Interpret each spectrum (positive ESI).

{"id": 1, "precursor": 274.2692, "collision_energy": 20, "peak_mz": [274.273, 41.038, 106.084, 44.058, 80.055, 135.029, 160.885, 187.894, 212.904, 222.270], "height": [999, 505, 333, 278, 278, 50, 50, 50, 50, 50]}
Tentative composition C16H36NO2+. A better scan would help confirm this. (p = 0.76). Retention time: 1017 s.
Peaks: m/z 41.038 C3H5+ | m/z 106.084 C4H12NO2+ | m/z 274.273 C16H36NO2+ (precursor)

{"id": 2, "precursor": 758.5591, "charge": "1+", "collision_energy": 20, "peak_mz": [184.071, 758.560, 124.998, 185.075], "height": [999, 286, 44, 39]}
Probably PC 34:2, C42H80NO8P, as [M+H]+. A better scan would help confirm this. (p = 0.86). Retention time: 1018 s.
Peaks: m/z 124.998 C2H6O4P+ | m/z 184.071 C5H15NO4P+ | m/z 758.560 C42H81NO8P+ (precursor)

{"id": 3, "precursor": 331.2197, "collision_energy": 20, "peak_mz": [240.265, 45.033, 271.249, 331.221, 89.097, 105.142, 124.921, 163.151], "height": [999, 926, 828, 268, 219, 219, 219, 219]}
Low-mass fragments fit 89.097 C5H13O+, 45.033 C2H5O+. Retention time: 1018 s.

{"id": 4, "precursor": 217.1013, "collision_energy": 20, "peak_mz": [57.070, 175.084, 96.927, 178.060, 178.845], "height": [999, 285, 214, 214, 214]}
Low-mass fragments fit 57.070 C4H9+. Candidate ion formulas, none certain: C17H13+ 0.20. Retention time: 1018 s.

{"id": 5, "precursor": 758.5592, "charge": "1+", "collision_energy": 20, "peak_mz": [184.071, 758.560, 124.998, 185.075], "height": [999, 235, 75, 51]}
Probably PC 34:2, C42H80NO8P, as [M+H]+. A better scan would help confirm this. (p = 0.88). Retention time: 1018 s.
Peaks: m/z 124.998 C2H6O4P+ | m/z 184.071 C5H15NO4P+ | m/z 758.560 C42H81NO8P+ (precursor)

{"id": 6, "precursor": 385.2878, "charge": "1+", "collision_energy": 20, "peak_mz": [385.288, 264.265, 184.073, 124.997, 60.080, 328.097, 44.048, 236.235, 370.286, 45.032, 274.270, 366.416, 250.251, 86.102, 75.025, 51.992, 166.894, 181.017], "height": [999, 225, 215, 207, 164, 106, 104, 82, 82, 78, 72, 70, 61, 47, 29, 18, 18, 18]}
Low-mass fragments fit 60.080 C3H10N+, 45.032 C2H5O+, 44.048 C2H6N+. The spectrum may be mixed. Retention time: 1018 s.

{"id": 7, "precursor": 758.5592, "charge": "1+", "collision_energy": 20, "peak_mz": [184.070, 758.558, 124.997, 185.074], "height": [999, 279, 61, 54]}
Probably PC 34:2, C42H80NO8P, as [M+H]+. A better scan would help confirm this. (p = 0.87). Retention time: 1019 s.
Peaks: m/z 124.997 C2H6O4P+ | m/z 184.070 C5H15NO4P+ | m/z 758.558 C42H81NO8P+ (precursor)

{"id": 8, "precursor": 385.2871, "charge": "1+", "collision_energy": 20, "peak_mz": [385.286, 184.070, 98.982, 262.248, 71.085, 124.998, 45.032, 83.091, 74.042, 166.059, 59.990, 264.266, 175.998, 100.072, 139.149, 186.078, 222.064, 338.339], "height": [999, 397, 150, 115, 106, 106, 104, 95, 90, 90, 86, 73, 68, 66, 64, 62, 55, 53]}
Low-mass fragments fit 139.149 C10H19+, 71.085 C5H11+, 45.032 C2H5O+. The spectrum may be mixed. Retention time: 1019 s.

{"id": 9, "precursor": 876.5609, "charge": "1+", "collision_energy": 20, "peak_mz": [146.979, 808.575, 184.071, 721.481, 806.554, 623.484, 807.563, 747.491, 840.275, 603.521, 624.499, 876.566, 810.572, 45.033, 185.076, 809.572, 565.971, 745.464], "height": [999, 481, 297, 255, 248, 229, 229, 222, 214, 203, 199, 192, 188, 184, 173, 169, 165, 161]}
Low-mass fragments fit 45.033 C2H5O+. Retention time: 1019 s.

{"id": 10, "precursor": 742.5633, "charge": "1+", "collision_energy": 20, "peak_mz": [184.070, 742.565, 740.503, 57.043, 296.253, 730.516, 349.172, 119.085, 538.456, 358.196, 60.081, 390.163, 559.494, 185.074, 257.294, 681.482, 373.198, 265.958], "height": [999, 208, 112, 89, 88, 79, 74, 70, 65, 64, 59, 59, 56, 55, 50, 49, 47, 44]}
Tentative composition C42H81NO7P+. A better scan would help confirm this. (p = 0.74). Retention time: 1019 s.
Peaks: m/z 60.081 C3H10N+ | m/z 119.085 C9H11+ | m/z 538.456 C29H65NO5P+ | m/z 742.565 C42H81NO7P+ (precursor)

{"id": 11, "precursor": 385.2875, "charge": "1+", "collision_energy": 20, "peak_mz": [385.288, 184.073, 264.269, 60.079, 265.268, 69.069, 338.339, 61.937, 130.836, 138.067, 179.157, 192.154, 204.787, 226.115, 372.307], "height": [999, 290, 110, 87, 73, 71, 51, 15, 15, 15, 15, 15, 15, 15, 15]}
Low-mass fragments fit 69.069 C5H9+, 60.079 C3H10N+. The spectrum may be mixed. Retention time: 1019 s.

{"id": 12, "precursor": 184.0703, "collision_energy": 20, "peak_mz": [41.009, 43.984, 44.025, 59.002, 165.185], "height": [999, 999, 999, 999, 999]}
Tentative composition C5H15NO4P+. May be an in-source fragment. Some main peaks are unassigned, so the spectrum may be mixed. Retention time: 1020 s.

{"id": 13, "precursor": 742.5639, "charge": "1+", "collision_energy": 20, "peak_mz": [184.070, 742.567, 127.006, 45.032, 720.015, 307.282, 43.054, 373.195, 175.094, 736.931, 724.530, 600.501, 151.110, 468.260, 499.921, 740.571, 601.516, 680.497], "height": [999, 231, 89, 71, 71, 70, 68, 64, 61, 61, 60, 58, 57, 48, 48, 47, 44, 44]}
Likely formula C42H80NO7P ([M+H]+, ion C42H81NO7P+). A better scan would help confirm this. (p = 0.70). Retention time: 1020 s.
Peaks: m/z 43.054 C3H7+ | m/z 45.032 C2H5O+ | m/z 151.110 C10H15O+ | m/z 175.094 C8H15O4+ | m/z 184.070 C5H15NO4P+ | m/z 601.516 C39H69O4+ | m/z 680.497 C39H71NO6P+ loss of C3H10O | m/z 742.567 C42H81NO7P+ (precursor)

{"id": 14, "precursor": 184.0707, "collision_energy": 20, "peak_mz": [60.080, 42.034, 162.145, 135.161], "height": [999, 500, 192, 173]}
Tentative composition C5H15NO4P+. May be an in-source fragment. (p = 0.82). Retention time: 1020 s.
Peaks: m/z 42.034 C2H4N+ | m/z 60.080 C3H10N+

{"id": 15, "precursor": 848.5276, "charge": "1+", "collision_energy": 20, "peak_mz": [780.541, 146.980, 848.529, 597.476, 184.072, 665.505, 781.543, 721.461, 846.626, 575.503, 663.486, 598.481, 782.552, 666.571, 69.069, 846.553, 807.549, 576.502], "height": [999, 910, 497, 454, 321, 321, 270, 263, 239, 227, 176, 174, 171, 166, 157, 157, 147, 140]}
Low-mass fragments fit 69.069 C5H9+. Retention time: 1021 s.

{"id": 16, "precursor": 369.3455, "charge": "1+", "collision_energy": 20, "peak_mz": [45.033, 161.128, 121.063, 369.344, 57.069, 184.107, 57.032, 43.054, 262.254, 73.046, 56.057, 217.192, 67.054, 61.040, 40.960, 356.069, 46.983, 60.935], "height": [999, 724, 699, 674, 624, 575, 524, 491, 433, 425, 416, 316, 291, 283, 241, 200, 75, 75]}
Low-mass fragments fit 57.069 C4H9+, 57.032 C3H5O+, 45.033 C2H5O+, 43.054 C3H7+. Candidate ion formulas, none certain: C22H45N2O2+ 0.49. Retention time: 1021 s.

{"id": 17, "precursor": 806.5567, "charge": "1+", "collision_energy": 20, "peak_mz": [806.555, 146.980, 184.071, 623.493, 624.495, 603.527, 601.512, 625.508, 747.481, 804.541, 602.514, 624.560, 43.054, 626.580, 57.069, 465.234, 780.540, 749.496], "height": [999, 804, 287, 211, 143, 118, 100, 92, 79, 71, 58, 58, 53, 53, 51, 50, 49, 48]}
Tentative composition C46H81NO8P+. A better scan would help confirm this. (p = 0.79). Retention time: 1021 s.
Peaks: m/z 43.054 C3H7+ | m/z 57.069 C4H9+ | m/z 184.071 C5H15NO4P+ | m/z 602.514 C38H68NO4+

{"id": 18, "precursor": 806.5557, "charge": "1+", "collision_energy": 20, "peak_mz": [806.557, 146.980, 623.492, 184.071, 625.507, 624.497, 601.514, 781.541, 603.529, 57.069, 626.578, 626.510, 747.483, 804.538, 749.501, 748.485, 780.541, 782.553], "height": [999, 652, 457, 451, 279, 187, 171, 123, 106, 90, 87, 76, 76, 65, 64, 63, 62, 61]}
Tentative composition C46H81NO8P+. Likely class: Glycerophospholipids. A better scan would help confirm this. (p = 0.79). Retention time: 1022 s.
Peaks: m/z 57.069 C4H9+ | m/z 184.071 C5H15NO4P+ | m/z 748.485 C42H71NO8P+ loss of C4H10 | m/z 749.501 C43H74O8P+ loss of C3H7N | m/z 780.541 C44H79NO8P+ loss of C2H2 | m/z 806.557 C46H81NO8P+ (precursor)

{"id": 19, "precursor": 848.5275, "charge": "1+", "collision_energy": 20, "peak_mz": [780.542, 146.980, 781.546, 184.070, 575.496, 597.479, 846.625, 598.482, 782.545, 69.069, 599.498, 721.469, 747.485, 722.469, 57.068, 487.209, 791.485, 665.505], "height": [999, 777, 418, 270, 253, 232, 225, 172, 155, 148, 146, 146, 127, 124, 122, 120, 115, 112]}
Low-mass fragments fit 69.069 C5H9+, 57.068 C4H9+. Retention time: 1022 s.

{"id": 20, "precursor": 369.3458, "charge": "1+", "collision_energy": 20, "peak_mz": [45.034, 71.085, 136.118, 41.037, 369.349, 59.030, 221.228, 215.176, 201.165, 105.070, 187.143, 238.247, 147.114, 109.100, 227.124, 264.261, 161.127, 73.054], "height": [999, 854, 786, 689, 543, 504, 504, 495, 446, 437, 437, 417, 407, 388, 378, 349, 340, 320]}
Low-mass fragments fit 71.085 C5H11+, 45.034 C2H5O+, 41.037 C3H5+. Retention time: 1022 s.

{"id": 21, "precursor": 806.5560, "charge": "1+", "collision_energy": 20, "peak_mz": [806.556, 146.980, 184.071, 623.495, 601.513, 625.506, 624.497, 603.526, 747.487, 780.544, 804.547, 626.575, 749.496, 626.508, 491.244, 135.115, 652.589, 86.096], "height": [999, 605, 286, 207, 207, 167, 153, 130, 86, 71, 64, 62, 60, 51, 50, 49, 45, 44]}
Tentative composition C46H81NO8P+. A better scan would help confirm this. (p = 0.81). Retention time: 1022 s.
Peaks: m/z 86.096 C5H12N+ | m/z 135.115 C10H15+ | m/z 184.071 C5H15NO4P+ | m/z 747.487 C43H72O8P+ loss of C3H9N | m/z 780.544 C44H79NO8P+ loss of C2H2 | m/z 806.556 C46H81NO8P+ (precursor)

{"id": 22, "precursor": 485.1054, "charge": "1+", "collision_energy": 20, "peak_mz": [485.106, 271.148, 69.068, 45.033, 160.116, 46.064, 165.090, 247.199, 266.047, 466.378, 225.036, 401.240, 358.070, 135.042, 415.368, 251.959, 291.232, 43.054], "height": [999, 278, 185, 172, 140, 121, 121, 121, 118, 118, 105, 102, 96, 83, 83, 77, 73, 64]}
Low-mass fragments fit 46.064 C2H8N+, 45.033 C2H5O+, 43.054 C3H7+. Retention time: 1022 s.

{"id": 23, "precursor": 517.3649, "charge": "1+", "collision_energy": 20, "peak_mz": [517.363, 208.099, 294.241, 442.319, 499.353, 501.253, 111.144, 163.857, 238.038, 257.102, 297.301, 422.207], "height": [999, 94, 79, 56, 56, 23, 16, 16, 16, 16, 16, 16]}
Losses from the precursor: H2O to 499.353. Candidate ion formulas, none certain: C27H53N2O5S+ 0.21. Retention time: 1023 s.

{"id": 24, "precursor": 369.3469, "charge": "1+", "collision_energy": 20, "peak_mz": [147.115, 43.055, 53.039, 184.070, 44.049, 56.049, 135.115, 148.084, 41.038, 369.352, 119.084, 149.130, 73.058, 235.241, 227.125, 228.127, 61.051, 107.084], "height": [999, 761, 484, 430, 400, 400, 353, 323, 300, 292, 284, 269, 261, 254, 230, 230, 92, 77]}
Low-mass fragments fit 56.049 C3H6N+, 53.039 C4H5+, 44.049 C2H6N+, 43.055 C3H7+, 41.038 C3H5+. Candidate ion formulas, none certain: C22H45N2O2+ 0.12. Retention time: 1023 s.

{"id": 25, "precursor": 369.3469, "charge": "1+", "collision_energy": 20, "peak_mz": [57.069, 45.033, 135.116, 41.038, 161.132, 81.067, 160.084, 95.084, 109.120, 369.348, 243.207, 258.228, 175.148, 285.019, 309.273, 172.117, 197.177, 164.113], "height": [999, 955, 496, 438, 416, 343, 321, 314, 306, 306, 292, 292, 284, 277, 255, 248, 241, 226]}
Low-mass fragments fit 57.069 C4H9+, 45.033 C2H5O+, 41.038 C3H5+. Candidate ion formulas, none certain: C22H45N2O2+ 0.16. Retention time: 1023 s.

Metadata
Source: Homo sapiens
MS platform: Bruker TIMS tof MS
This injection: material: urine; extract: FASP filtrate; factor: Metabolite peak Area; chromatography: Reversed phase; Bruker Intensity Solo 1.8 C18-2 (2.1 × 100 mm 1.8 μm 90 Å); sample source: Urine
Title: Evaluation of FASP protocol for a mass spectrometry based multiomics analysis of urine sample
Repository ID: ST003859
